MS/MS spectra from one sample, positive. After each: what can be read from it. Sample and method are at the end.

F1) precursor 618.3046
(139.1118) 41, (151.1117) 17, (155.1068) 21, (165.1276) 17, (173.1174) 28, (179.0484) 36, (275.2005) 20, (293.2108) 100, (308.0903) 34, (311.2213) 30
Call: Best ion formula, uncertain: C28H48N3O10S+. Class: Carboxylic acids and derivatives. Retention time: 3.9 min.
Peaks:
  139.1118: C9H15O+
  151.1117: C10H15O+
  155.1068: C9H15O2+
  165.1276: C11H17O+
  173.1174: C9H17O3+
  275.2005: C18H27O2+
  293.2108: C18H29O3+
  311.2213: C18H31O4+

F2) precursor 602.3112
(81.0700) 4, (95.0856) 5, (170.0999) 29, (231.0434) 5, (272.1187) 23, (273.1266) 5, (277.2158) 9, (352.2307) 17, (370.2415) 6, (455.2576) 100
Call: Best ion formula, uncertain: C28H48N3O9S+. Class: Carboxylic acids and derivatives. A better scan would help confirm this. Retention time: 4.0 min.
Peaks:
  81.0700: C6H9+
  95.0856: C7H11+
  170.0999: C9H16NS+
  272.1187: C18H14N3+
  277.2158: C18H29O2+
  352.2307: C20H34NO2S+
  370.2415: C20H36NO3S+
  455.2576: C23H39N2O5S+

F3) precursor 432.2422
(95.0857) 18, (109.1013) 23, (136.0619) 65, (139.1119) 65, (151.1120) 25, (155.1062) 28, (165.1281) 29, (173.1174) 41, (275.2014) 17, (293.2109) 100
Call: Low-mass fragments fit 173.1174 C9H17O3+, 165.1281 C11H17O+, 151.1120 C10H15O+, 139.1119 C9H15O+, 109.1013 C8H13+, 95.0857 C7H11+. No formula scored well. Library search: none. Retention time: 4.0 min.

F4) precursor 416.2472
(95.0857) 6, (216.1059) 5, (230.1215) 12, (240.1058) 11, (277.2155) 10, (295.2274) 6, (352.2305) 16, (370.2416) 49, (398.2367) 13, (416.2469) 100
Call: Best ion formula, uncertain: C21H38NO5S+. Retention time: 4.0 min.
Peaks:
  95.0857: C7H11+
  216.1059: C10H18NO2S+
  230.1215: C11H20NO2S+
  240.1058: C12H18NO2S+
  277.2155: C18H29O2+
  295.2274: C18H31O3+
  352.2305: C20H34NO2S+
  370.2416: C20H36NO3S+
  398.2367: C21H36NO4S+
  416.2469: C21H38NO5S+ (precursor)

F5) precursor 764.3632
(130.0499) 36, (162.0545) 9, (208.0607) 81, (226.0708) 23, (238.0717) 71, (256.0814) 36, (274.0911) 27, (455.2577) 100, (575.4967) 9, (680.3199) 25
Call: Low-mass fragments fit 130.0499 C5H8NO3+. No formula scored well. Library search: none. Retention time: 4.0 min.

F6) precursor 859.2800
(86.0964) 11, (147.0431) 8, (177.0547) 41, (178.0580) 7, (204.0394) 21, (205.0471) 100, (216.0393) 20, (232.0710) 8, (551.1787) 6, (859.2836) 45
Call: Low-mass fragments fit 86.0964 C5H12N+. No formula scored well. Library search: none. Retention time: 4.0 min.

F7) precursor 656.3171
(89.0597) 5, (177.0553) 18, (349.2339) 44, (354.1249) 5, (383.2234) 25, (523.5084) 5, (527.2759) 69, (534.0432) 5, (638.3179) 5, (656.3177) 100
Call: Likely formula C29H51N3O10S ([M+Na]+, ion C29H51N3NaO10S+). Class: Carboxylic acids and derivatives. This ion alone may not settle the call. Retention time: 4.0 min.
Peaks:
  89.0597: C4H9O2+
  177.0553: C10H9O3+
  527.2759: C24H44N2NaO7S+
  656.3177: C29H51N3NaO10S+ (precursor)

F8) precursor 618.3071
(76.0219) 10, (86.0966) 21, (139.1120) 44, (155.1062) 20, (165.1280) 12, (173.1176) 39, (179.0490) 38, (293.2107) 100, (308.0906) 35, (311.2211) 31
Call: Best ion formula, uncertain: C28H48N3O10S+. Class: Carboxylic acids and derivatives. Retention time: 4.0 min.
Peaks:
  76.0219: C2H6NS+
  86.0966: C5H12N+
  139.1120: C9H15O+
  155.1062: C9H15O2+
  165.1280: C11H17O+
  173.1176: C9H17O3+
  293.2107: C18H29O3+
  311.2211: C18H31O4+

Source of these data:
Organism or sample type: Zea mays, Bacillus subtilis
Mass spectrometer: Q-Exactive
Preparation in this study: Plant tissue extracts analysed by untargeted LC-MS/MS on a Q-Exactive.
Time: time point T4
Material: seed
Study: Corn Time Laps II
